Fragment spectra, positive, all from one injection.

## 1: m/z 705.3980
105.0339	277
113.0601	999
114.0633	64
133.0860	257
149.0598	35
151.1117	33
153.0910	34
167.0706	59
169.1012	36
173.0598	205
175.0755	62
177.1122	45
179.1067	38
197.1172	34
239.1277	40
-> Formula candidates: C42H57O9+ (95% of fragment height). Retention time: 17.2 min.

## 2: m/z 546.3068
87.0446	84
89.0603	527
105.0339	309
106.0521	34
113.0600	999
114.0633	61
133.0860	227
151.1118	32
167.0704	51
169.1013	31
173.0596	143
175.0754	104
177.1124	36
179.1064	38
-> By mass alone: 89.0603 C4H9O2+, 87.0446 C4H7O2+. Formula candidates: C27H48NO8S+ (93% of fragment height); C30H44NO8+ (93% of fragment height). Retention time: 17.2 min.

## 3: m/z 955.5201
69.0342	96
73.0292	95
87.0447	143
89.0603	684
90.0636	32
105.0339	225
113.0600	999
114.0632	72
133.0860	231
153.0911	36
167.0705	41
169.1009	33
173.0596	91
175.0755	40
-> By mass alone: 89.0603 C4H9O2+, 87.0447 C4H7O2+, 73.0292 C3H5O2+. Retention time: 17.2 min.

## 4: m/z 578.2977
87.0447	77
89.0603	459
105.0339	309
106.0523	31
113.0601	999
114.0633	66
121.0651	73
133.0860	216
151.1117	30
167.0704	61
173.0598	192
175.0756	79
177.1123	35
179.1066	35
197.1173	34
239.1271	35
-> By mass alone: 89.0603 C4H9O2+, 87.0447 C4H7O2+. Formula candidates: C30H44NO10+ (90% of fragment height). Retention time: 17.2 min.

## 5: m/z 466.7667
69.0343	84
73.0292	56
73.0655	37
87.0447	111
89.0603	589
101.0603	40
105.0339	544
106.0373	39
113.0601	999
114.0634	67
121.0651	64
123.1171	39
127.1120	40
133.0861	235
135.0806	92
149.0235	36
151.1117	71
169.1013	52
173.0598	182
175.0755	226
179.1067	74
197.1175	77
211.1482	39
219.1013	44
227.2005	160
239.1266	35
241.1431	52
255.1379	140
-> By mass alone: 89.0603 C4H9O2+, 87.0447 C4H7O2+, 73.0292 C3H5O2+. Retention time: 17.3 min.

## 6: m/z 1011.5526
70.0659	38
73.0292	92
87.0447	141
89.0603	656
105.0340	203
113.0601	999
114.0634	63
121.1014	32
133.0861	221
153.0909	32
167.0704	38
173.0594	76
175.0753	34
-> By mass alone: 89.0603 C4H9O2+, 87.0447 C4H7O2+, 73.0292 C3H5O2+. Retention time: 17.3 min.

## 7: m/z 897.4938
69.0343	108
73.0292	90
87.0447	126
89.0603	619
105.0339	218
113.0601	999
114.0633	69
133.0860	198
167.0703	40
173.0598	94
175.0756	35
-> By mass alone: 89.0603 C4H9O2+, 87.0447 C4H7O2+, 73.0292 C3H5O2+. Retention time: 17.3 min.

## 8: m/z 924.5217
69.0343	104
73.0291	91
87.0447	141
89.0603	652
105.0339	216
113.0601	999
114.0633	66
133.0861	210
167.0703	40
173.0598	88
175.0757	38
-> By mass alone: 89.0603 C4H9O2+, 87.0447 C4H7O2+, 73.0291 C3H5O2+. Retention time: 17.3 min.

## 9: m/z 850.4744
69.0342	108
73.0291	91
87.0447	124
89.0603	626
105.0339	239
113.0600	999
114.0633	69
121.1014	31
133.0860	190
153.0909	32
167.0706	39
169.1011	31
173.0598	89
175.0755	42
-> By mass alone: 89.0603 C4H9O2+, 87.0447 C4H7O2+, 73.0291 C3H5O2+. Retention time: 17.3 min.

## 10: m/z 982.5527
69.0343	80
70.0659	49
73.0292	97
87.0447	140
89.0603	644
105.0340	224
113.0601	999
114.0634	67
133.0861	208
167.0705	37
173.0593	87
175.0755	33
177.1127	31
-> By mass alone: 89.0603 C4H9O2+, 87.0447 C4H7O2+, 73.0292 C3H5O2+. Retention time: 17.3 min.

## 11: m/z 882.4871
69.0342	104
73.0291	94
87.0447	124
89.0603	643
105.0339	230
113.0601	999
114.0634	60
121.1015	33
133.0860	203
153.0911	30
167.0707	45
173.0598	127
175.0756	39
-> Likely formula C45H68O16 ([M+NH4]+, ion C45H72NO16+). Confidence 0.84. Retention time: 17.3 min.

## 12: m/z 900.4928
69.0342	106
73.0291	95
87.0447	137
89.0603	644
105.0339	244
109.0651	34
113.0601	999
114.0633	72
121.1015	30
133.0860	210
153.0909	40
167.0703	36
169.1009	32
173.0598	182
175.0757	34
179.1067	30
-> Tentative composition C45H74NO17+. This ion alone may not settle the call. Confidence 0.73. Retention time: 17.3 min.

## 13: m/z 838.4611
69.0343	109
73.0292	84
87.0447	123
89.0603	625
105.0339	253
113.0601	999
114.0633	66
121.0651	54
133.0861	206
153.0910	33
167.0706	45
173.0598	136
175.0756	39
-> By mass alone: 89.0603 C4H9O2+, 87.0447 C4H7O2+, 73.0292 C3H5O2+. Retention time: 17.3 min.

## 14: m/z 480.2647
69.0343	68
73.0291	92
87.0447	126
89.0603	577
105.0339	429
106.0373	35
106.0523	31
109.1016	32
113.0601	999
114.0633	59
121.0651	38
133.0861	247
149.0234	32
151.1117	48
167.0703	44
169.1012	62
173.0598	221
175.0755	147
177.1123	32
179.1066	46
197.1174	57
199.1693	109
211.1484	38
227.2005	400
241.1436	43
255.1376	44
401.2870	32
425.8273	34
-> Tentatively OCC1OC(OC(CCCCc2ccc(O)cc2)CCc2ccc(O)cc2)C(O)C(O)C1O or a related isomer (C25H34O8, [M+NH4]+). This spectrum alone may not be enough to confirm it. Confidence 0.52. Retention time: 17.3 min.
Candidates for C25H34O8 [M+NH4]+, with the chance of each: OCC1OC(OC(CCCCc2ccc(O)cc2)CCc2ccc(O)cc2)C(O)C(O)C1O 48%; OCC1OC(Oc2ccc(CCCCC(O)CCc3ccc(O)cc3)cc2)C(O)C(O)C1O 4%; something else 48%

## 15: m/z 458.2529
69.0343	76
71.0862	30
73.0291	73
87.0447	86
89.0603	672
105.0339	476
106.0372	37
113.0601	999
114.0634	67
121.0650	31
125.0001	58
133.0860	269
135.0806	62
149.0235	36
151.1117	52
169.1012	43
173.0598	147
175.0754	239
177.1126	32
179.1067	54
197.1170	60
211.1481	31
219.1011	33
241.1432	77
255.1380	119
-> Tentative composition C26H36NO6+. This spectrum alone may not be enough to confirm it. Confidence 0.68. Retention time: 17.3 min.

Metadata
Source: Theonella swinhoei
Acquired on: Q Exactive
Strain: yellow chemotype
Study: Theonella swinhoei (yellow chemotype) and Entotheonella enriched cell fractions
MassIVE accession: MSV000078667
